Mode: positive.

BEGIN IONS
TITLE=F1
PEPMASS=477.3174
126.0621 8
135.0406 13 C6H8NaO2+
136.0392 9
153.0528 100 C6H10NaO3+
171.0627 64 C6H12NaO4+
182.0436 10
193.0464 9 C8H10NaO4+
305.1680 35
307.3127 9
313.3114 9
365.1944 24 C18H30NaO6+
366.2032 10
417.2988 24
477.3199 46 C26H46NaO6+ precursor
END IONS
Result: Likely formula C26H46O6 ([M+Na]+, ion C26H46NaO6+). This scan alone may not settle the call. Retention 9.3 min.

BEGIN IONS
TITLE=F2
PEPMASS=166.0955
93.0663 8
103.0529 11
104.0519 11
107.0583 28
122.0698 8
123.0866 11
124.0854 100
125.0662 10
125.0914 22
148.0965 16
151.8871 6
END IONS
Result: Ion formula probably C8H12N3O+. This scan alone may not settle the call. Retention 9.4 min.

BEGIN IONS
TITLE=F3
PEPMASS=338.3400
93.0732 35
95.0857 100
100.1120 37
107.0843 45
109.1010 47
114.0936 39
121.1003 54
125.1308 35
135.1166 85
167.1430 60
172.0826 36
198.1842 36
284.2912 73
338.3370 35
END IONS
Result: Ion formula probably C22H44NO+. Some main peaks are unassigned, so the spectrum may be mixed. Retention 9.5 min.

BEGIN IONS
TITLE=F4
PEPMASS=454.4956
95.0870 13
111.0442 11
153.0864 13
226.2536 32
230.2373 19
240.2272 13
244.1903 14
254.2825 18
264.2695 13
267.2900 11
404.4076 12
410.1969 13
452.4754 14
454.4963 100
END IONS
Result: Ion formula probably C30H64NO+. Retention 9.6 min.

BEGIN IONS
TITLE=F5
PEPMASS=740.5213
91.0580 7
146.9811 10
164.0059 27
184.0711 100 C9H12O4+•
185.0744 18
186.0771 10
239.2390 9
313.2750 7
599.5045 24 C39H67O4+
600.5026 7
603.5384 14
617.5142 8 C39H69O5+
683.4881 10
695.4711 8
END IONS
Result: Ion formula probably C41H75NO8P+. Class: Glycerophospholipids. Retention 9.6 min.

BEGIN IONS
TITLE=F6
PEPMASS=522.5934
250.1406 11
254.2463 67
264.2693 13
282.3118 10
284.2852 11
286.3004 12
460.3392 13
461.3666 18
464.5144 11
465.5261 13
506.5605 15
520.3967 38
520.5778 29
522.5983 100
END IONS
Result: Ion formula probably C36H76N+. Retention 9.6 min.

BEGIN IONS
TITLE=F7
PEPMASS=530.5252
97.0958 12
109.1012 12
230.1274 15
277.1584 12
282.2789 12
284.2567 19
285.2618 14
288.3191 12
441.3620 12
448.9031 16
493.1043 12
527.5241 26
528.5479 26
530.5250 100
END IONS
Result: Ion formula probably C36H68NO+. This scan alone may not settle the call. Some main peaks are unassigned, so the spectrum may be mixed. Retention 9.8 min.

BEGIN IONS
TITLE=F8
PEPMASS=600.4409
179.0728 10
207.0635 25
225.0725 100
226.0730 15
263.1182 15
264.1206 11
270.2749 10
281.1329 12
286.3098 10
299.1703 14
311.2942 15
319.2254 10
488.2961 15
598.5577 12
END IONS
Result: Ion formula probably C33H62NO8+. This scan alone may not settle the call. Retention 9.8 min.

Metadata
Organism or sample type: Homo sapiens
Acquired on: maXis
Sample: dose: pH 8.5; treatment: culture in medium at set pH; material: cystic fibrosis sputum; clinical group: cystic fibrosis
Dataset: WinCF pH Experiment Dec 2015
MassIVE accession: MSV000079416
